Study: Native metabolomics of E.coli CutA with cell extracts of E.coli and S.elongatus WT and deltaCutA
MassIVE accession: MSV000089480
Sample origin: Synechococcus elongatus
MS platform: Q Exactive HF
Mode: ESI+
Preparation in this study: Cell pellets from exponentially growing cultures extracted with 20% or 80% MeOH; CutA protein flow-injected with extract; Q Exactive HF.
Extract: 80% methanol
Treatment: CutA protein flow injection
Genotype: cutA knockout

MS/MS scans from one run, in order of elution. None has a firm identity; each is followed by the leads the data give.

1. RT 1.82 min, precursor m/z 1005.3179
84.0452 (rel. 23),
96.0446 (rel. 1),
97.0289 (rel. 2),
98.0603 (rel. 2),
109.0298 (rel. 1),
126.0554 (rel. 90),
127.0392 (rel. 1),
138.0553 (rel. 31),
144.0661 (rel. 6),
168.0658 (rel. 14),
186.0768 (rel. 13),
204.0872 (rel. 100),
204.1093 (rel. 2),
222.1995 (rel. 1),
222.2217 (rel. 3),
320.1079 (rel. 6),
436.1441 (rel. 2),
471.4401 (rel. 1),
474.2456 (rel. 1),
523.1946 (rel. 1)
By mass alone: 144.0661 C6H10NO3+, 138.0553 C7H8NO2+, 126.0554 C6H8NO2+, 84.0452 C4H6NO+. Often a marker: 84.0452 (glutamate or glutamine fragment); isomers are possible.

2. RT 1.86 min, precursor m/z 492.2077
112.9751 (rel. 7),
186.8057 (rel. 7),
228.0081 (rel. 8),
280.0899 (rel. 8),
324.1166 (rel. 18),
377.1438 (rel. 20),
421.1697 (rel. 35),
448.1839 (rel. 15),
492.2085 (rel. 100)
Ion formula probably C20H31N5NaO8+. Another ion of the same compound would help confirm this.

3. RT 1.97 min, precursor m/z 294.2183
85.0767 (rel. 18) C4H9N2+,
86.0607 (rel. 15) C4H8NO+,
91.0546 (rel. 3) C7H7+,
100.0761 (rel. 2) C5H10NO+,
101.0715 (rel. 4) C4H9N2O+,
102.9681 (rel. 2),
120.0809 (rel. 4) C8H10N+,
149.1067 (rel. 3),
163.1234 (rel. 8) C10H15N2+,
208.1336 (rel. 5) C12H18NO2+,
218.1541 (rel. 8) C14H20NO+,
221.1651 (rel. 4) C13H21N2O+,
228.0182 (rel. 4),
235.1808 (rel. 18) C14H23N2O+,
249.1962 (rel. 3),
276.2069 (rel. 9),
294.2180 (rel. 100) C16H28N3O2+ (precursor)
Ion formula probably C16H28N3O2+. Confidence 0.64.

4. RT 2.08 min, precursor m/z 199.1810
69.0705 (rel. 8) C5H9+,
72.0450 (rel. 8) C3H6NO+,
74.0972 (rel. 100) C4H12N+,
83.0863 (rel. 10) C6H11+,
83.8888 (rel. 4),
84.0450 (rel. 8) C4H6NO+,
85.0291 (rel. 5),
85.0481 (rel. 7),
86.0052 (rel. 4),
100.0764 (rel. 34) C5H10NO+,
114.0556 (rel. 5),
131.0526 (rel. 4),
134.9849 (rel. 4),
153.1104 (rel. 9),
171.1207 (rel. 13),
193.9489 (rel. 6),
194.9437 (rel. 20),
199.1810 (rel. 21) C11H23N2O+ (precursor)
Ion formula probably C11H23N2O+. This spectrum alone may not be enough to confirm it. Confidence 0.84.
Ranked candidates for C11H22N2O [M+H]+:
- 3-cyclohexyl-1,1-diethylurea, CCN(CC)C(=O)NC1CCCCC1, p=14%
- not listed, p=86%

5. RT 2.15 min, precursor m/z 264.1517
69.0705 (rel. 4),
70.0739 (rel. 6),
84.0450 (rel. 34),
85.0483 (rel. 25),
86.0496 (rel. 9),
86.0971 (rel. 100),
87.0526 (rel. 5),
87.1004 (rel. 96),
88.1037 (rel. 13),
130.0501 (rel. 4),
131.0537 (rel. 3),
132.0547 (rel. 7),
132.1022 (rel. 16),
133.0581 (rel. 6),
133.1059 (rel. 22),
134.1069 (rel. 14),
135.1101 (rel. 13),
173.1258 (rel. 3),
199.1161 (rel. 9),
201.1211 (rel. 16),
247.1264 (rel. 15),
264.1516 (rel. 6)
Mass differences fit NH3 to 247.1264, C5H7NO3 to 135.1101. By mass alone: 86.0971 C5H12N+. Often a marker: 86.0971 (leucine or isoleucine immonium); isomers are possible.

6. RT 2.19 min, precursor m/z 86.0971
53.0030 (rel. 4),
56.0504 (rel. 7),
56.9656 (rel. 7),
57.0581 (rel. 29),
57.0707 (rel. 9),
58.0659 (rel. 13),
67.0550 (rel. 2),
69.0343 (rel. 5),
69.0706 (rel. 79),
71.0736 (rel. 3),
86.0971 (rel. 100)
Mass differences fit NH3 to 69.0706, C2H4 to 58.0659. By mass alone: 69.0706 C5H9+, 58.0659 C3H8N+.

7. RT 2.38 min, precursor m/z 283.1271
68.9199 (rel. 4),
73.0475 (rel. 11),
91.0580 (rel. 18),
115.8964 (rel. 4),
152.0322 (rel. 100) C5H7NNaO3+,
153.0163 (rel. 4) C5H6NaO4+,
154.0842 (rel. 72) C6H13NNaO2+,
170.0428 (rel. 27) C5H9NNaO4+,
227.0402 (rel. 4),
238.1061 (rel. 17) C10H17NNaO4+,
247.1058 (rel. 9),
265.1161 (rel. 37),
266.0997 (rel. 4),
266.9997 (rel. 12),
268.9738 (rel. 67),
283.1266 (rel. 59) C11H20N2NaO5+ (precursor)
[M+Na]+ of C11H20N2O5; a weak lead is gamma-Glutamylleucine, CC(C)CC(NC(=O)CCC(N)C(=O)O)C(=O)O or something close to it. Class: Carboxylic acids and derivatives. Confidence 0.52.
Ranked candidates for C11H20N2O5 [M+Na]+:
- gamma-Glutamylleucine, CC(C)CC(NC(=O)CCC(N)C(=O)O)C(=O)O, p=14%
- gamma-Glu-Ile, CCC(C)C(NC(=O)CCC(N)C(=O)O)C(=O)O, p=5%
- not listed, p=81%

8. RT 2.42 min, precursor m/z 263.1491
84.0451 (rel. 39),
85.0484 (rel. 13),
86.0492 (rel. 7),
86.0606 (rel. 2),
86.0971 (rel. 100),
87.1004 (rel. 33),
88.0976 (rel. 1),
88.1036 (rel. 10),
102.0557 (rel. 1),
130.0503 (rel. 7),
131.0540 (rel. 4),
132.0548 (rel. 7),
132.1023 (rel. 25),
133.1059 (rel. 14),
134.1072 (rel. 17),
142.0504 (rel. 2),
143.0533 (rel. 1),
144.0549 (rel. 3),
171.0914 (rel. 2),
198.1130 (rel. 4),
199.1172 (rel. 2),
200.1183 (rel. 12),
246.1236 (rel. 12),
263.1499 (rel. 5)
Mass differences fit NH3 to 246.1236, C5H7NO3 to 134.1072. By mass alone: 132.1023 C6H14NO2+, 86.0971 C5H12N+, 84.0451 C4H6NO+. Often a marker: 86.0971 (leucine or isoleucine immonium), 84.0451 (glutamate or glutamine fragment); isomers are possible.

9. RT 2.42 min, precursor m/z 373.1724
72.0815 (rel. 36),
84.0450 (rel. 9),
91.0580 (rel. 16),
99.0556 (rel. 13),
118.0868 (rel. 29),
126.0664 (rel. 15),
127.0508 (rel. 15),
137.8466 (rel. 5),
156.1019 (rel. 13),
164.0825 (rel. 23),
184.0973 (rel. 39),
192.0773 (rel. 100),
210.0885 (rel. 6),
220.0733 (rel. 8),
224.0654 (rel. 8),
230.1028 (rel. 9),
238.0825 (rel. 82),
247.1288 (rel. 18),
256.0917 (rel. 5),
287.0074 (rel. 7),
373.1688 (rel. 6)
By mass alone: 127.0508 C5H7N2O2+, 126.0664 C5H8N3O+, 118.0868 C5H12NO2+, 99.0556 C4H7N2O+, 84.0450 C4H6NO+, 72.0815 C4H10N+.

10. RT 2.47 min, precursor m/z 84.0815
53.0031 (rel. 3),
55.0551 (rel. 11) C4H7+,
56.0504 (rel. 26) C3H6N+,
84.0815 (rel. 100) C5H10N+ (precursor)
Ion formula probably C5H10N+. Confidence 0.88.
Ranked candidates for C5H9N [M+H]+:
- 2-methyl-1-azabicyclo[1.1.1]pentane, CC1C2CN1C2, p=11%
- 1,2,3,6-Tetrahydropyridine, C1=CCNCC1, p=7%
- 2-Methylbutyronitrile, CCC(C)C#N, p=5%
- not listed, p=77%

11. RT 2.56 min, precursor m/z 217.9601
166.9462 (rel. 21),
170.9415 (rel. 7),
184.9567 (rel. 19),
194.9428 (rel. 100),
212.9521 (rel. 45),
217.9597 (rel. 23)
Reads as inorganic or metal-containing ion. Confidence 0.80.

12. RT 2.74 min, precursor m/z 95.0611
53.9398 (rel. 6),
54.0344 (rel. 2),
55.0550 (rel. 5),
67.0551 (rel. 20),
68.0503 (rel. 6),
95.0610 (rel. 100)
Mass differences fit HCN to 68.0503. By mass alone: 67.0551 C5H7+, 54.0344 C3H4N+.

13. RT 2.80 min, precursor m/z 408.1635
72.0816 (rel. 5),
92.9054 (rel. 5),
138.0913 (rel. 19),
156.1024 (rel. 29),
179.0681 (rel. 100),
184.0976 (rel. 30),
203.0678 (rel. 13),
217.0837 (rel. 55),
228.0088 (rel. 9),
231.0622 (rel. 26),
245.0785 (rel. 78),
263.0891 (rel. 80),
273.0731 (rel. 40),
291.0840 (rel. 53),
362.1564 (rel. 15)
By mass alone: 156.1024 C8H14NO2+, 72.0816 C4H10N+.

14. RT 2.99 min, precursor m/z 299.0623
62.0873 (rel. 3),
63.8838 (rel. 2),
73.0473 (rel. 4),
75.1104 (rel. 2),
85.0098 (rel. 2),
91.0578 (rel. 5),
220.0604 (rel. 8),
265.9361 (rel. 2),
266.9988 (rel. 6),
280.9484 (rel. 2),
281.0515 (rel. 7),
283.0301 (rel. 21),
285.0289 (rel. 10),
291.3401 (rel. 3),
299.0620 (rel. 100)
Reads as metal adduct ion. Confidence 0.52.

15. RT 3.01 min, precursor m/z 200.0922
55.0187 (rel. 7) C3H3O+,
55.0550 (rel. 16) C4H7+,
59.0496 (rel. 6) C3H7O+,
64.0923 (rel. 5),
72.0452 (rel. 7) C3H6NO+,
72.0816 (rel. 86) C4H10N+,
74.0973 (rel. 11),
100.0399 (rel. 84) C4H6NO2+,
101.0237 (rel. 12) C4H5O3+,
101.0602 (rel. 8) C5H9O2+,
123.8829 (rel. 5),
126.0915 (rel. 5) C7H12NO+,
133.9196 (rel. 6),
150.8479 (rel. 6),
154.0866 (rel. 95) C8H12NO2+,
155.9510 (rel. 5),
172.0966 (rel. 6),
173.9599 (rel. 5),
176.9333 (rel. 7),
194.9440 (rel. 100),
200.0928 (rel. 6) C9H14NO4+ (precursor)
Composition C9H14NO4+; not identified further. Class: Carboxylic acids and derivatives. Confidence 1.00.

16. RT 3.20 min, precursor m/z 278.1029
58.0233 (rel. 1),
79.0550 (rel. 3),
84.0456 (rel. 2),
85.0290 (rel. 3),
91.0555 (rel. 1),
103.0548 (rel. 35) C8H7+,
107.0497 (rel. 20) C7H7O+,
117.0712 (rel. 2),
120.0812 (rel. 20) C8H10N+,
121.0651 (rel. 2),
121.0849 (rel. 3),
130.0503 (rel. 4) C5H8NO3+,
131.0494 (rel. 42) C9H7O+,
146.0604 (rel. 2),
149.0599 (rel. 9) C9H9O2+,
158.0975 (rel. 1),
159.0814 (rel. 1),
186.0916 (rel. 22) C12H12NO+,
204.1024 (rel. 2),
232.0972 (rel. 100) C13H14NO3+,
278.1023 (rel. 32) C14H16NO5+ (precursor)
Ion C14H16NO5+, likely [M+H]+ of C14H15NO5; structure open. Class: Carboxylic acids and derivatives. Confidence 0.86.
Ranked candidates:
- O=C(O)C1CCC(=O)N1C(Cc1ccccc1)C(=O)O as [M+H]+ (in silico), p=17%
- 2-[[(1R)-1-carboxy-2-phenylethyl]amino]pentanedioic acid, O=C(O)CCC(NC(Cc1ccccc1)C(=O)O)C(=O)O as [M+H-H2O]+, p=7%
- O=C(O)C1CC(=O)N(C(Cc2ccccc2)C(=O)O)C1 as [M+H]+, p=5%
- CC(=CC(=O)O)C(=O)NC(Cc1ccccc1)C(=O)O as [M+H]+, p=4%
- not listed, p=67%

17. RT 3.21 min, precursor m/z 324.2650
58.0660 (rel. 10) C3H8N+,
82.0658 (rel. 13) C5H8N+,
84.0815 (rel. 95) C5H10N+,
85.0656 (rel. 4),
96.0811 (rel. 3),
99.0446 (rel. 5) C5H7O2+,
100.0759 (rel. 5) C5H10NO+,
108.0815 (rel. 3),
112.0763 (rel. 3),
114.0918 (rel. 100) C6H12NO+,
126.0914 (rel. 11) C7H12NO+,
127.0393 (rel. 4),
139.1232 (rel. 22) C8H15N2+,
197.1654 (rel. 9) C11H21N2O+,
199.1814 (rel. 7) C11H23N2O+,
215.0501 (rel. 2),
223.1807 (rel. 8) C13H23N2O+,
227.9980 (rel. 4),
261.1984 (rel. 4),
267.2085 (rel. 6) C15H27N2O2+,
280.8531 (rel. 3),
292.2376 (rel. 18),
324.2651 (rel. 36) C18H34N3O2+ (precursor)
Ion formula probably C18H34N3O2+. Confidence 0.67.

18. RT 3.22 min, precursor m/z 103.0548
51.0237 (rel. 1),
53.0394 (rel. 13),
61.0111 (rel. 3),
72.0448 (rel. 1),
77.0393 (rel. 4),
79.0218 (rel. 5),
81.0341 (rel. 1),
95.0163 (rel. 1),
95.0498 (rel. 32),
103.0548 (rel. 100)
Ion formula probably C8H7+.

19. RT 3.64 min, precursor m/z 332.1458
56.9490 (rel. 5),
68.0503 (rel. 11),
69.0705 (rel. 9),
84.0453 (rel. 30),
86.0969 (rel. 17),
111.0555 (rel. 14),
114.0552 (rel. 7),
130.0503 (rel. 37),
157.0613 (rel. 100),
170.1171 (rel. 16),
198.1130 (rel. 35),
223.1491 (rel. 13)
Candidate ion formulas, none certain: C13H22N3O7+, score 0.78. The first would be C13H21N3O7 as [M+H]+. Assuming C13H22N3O7+: fragments: 198.1130 C10H16NO3+, 157.0613 C6H9N2O3+, 130.0503 C5H8NO3+, 114.0552 C5H8NO2+, 111.0555 C5H7N2O+, 86.0969 C5H12N+, 84.0453 C4H6NO+, 69.0705 C5H9+, 68.0503 C4H6N+.
